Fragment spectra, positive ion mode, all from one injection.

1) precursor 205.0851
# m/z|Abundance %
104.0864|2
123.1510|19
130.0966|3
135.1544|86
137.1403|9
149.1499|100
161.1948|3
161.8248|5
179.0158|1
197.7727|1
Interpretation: Ion formula C12H13O3+; adduct and structure open. A better scan would help confirm this. Much of the strong signal is not assigned to this ion. Observed at 39.5 min.

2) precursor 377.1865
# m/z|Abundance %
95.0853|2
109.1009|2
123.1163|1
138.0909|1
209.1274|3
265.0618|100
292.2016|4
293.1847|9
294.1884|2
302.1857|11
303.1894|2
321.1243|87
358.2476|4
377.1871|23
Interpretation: Best ion formula, uncertain: C21H30O4P+. Confidence 0.65. Observed at 39.7 min.
Possible structures for C21H29O4P [M+H]+ (probability): bis(4-tert-butylphenyl) methyl phosphate, COP(=O)(Oc1ccc(C(C)(C)C)cc1)Oc1ccc(C(C)(C)C)cc1 (0.12); bis(2-tert-butylphenyl) methyl phosphate, COP(=O)(Oc1ccccc1C(C)(C)C)Oc1ccccc1C(C)(C)C (0.04); not listed (0.84)
Peaks: 265.0618 C13H14O4P+; 321.1243 C17H22O4P+; 377.1871 C21H30O4P+ precursor

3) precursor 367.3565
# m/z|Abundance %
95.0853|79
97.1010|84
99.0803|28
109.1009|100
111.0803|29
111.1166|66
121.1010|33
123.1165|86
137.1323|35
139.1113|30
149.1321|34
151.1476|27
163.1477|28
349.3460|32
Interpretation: A weak lead: FA 24:1, C24H46O2, [M+H]+. Confidence 0.59. Observed at 40.3 min.
Peaks: 95.0853 C7H11+; 97.1010 C7H13+; 99.0803 C6H11O+; 109.1009 C8H13+; 111.0803 C7H11O+; 111.1166 C8H15+; 121.1010 C9H13+; 123.1165 C9H15+; 137.1323 C10H17+; 139.1113 C9H15O+; 149.1321 C11H17+; 151.1476 C11H19+; 163.1477 C12H19+; 349.3460 C24H45O+

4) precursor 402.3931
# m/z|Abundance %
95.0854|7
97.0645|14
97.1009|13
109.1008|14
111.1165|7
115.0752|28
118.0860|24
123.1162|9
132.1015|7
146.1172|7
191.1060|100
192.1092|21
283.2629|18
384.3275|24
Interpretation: Best ion formula, uncertain: C24H52NO3+. A better scan would help confirm this. Observed at 40.0 min.

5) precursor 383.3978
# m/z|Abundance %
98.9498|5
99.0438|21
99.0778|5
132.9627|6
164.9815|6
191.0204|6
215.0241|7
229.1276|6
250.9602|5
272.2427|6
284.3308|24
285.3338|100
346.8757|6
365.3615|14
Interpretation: Ion formula C24H51N2O+; adduct and structure open. A better scan would help confirm this. Observed at 39.6 min.

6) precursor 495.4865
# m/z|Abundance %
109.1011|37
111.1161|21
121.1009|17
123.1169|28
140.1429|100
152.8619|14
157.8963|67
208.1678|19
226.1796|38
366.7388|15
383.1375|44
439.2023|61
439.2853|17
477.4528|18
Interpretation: Ion formula C31H63N2O2+; adduct and structure open. A better scan would help confirm this. Observed at 39.7 min.

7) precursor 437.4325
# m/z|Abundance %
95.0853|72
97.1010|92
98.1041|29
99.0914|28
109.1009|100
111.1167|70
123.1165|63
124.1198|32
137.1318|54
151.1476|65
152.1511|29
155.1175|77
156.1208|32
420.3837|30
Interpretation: Best ion formula, uncertain: C29H57O2+. Confidence 0.77. Observed at 39.5 min.
Peaks: 95.0853 C7H11+; 97.1010 C7H13+; 109.1009 C8H13+; 111.1167 C8H15+; 123.1165 C9H15+; 137.1318 C10H17+; 151.1476 C11H19+

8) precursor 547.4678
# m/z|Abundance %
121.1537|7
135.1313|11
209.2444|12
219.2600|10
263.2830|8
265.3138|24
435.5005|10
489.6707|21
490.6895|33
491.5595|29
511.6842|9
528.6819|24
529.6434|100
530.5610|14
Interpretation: Ion formula C35H63O4+; adduct and structure open. A better scan would help confirm this. Much of the strong signal is not assigned to this ion. Observed at 39.8 min.

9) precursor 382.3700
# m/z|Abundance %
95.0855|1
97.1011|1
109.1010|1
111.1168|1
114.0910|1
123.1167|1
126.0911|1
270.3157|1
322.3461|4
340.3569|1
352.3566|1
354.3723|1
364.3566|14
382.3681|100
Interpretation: Best ion formula, uncertain: C24H48NO2+. Confidence 0.76. Observed at 40.3 min.
Peaks: 95.0855 C7H11+; 97.1011 C7H13+; 109.1010 C8H13+; 111.1168 C8H15+; 114.0910 C6H12NO+; 123.1167 C9H15+; 126.0911 C7H12NO+; 270.3157 C18H40N+; 322.3461 C22H44N+; 340.3569 C22H46NO+; 352.3566 C23H46NO+; 354.3723 C23H48NO+; 364.3566 C24H46NO+; 382.3681 C24H48NO2+ precursor

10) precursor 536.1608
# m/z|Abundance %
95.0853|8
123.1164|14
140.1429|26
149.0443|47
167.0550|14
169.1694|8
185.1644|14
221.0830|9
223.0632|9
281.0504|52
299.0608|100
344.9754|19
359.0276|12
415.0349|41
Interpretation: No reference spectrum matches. No confident formula. Low-mass fragments fit 169.1694 C10H21N2+, 140.1429 C9H18N+, 123.1164 C9H15+, 95.0853 C7H11+. Observed at 39.8 min.

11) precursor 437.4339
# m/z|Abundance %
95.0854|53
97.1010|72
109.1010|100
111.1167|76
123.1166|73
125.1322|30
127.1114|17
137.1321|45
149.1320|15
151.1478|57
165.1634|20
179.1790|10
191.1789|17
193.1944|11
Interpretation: C29H57O2+; most likely C29H56O2 as [M+H]+. No structure assigned. Confidence 0.86. Observed at 40.1 min.
Peaks: 95.0854 C7H11+; 97.1010 C7H13+; 109.1010 C8H13+; 111.1167 C8H15+; 123.1166 C9H15+; 125.1322 C9H17+; 127.1114 C8H15O+; 137.1321 C10H17+; 149.1320 C11H17+; 151.1478 C11H19+; 165.1634 C12H21+; 179.1790 C13H23+; 191.1789 C14H23+; 193.1944 C14H25+

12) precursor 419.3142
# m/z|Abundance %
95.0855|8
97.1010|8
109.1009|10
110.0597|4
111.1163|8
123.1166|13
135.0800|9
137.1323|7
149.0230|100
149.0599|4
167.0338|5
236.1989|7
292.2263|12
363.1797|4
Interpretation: C26H43O4+; most likely C26H42O4 as [M+H]+. No structure assigned. Likely class: Benzene and substituted derivatives. A better scan would help confirm this. Confidence 0.82. Observed at 39.9 min.
Possible structures for C26H42O4 [M+H]+ (probability): Diisononyl phthalate, CC(C)CCCCCCOC(=O)c1ccccc1C(=O)OCCCCCCC(C)C (0.30); 2-(16-methylheptadecoxycarbonyl)benzoic acid, CC(C)CCCCCCCCCCCCCCCOC(=O)c1ccccc1C(=O)O (0.04); Octyl decyl phthalate, CCCCCCCCCCOC(=O)c1ccccc1C(=O)OCCCCCCCC (0.03); not listed (0.63)
Peaks: 95.0855 C7H11+; 97.1010 C7H13+; 109.1009 C8H13+; 111.1163 C8H15+; 123.1166 C9H15+; 135.0800 C9H11O+; 137.1323 C10H17+; 149.0230 C8H5O3+; 149.0599 C9H9O2+; 167.0338 C8H7O4+

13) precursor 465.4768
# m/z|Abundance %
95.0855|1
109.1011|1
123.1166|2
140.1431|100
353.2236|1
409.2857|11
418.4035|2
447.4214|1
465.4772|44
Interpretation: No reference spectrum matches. Ranked ion formulas (unconfirmed): C30H61N2O+ (67% of fragment height). Low-mass fragments fit 140.1431 C9H18N+. Observed at 40.0 min.

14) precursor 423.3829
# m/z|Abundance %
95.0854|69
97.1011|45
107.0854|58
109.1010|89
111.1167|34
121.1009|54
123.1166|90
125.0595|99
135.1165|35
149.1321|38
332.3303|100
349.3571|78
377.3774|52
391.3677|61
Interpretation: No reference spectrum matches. No confident formula. Precursor loses CH2O2 to 377.3774. Low-mass fragments fit 149.1321 C11H17+, 135.1165 C10H15+, 123.1166 C9H15+, 121.1009 C9H13+, 111.1167 C8H15+, 109.1010 C8H13+, 107.0854 C8H11+, 97.1011 C7H13+, 95.0854 C7H11+. Observed at 40.2 min.

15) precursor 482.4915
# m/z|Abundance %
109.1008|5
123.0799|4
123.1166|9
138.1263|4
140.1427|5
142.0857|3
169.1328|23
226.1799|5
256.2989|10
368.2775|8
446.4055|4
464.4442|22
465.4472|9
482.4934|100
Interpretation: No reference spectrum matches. No confident formula. Low-mass fragments fit 140.1427 C9H18N+, 123.1166 C9H15+, 109.1008 C8H13+. Observed at 39.6 min.

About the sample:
Source: Homo sapiens
Instrument: LTQ Orbitrap Velos
Time: 0 h
Method: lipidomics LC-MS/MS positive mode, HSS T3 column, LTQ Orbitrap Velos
Treatment: mock infection
Material: primary human airway epithelial cells
Data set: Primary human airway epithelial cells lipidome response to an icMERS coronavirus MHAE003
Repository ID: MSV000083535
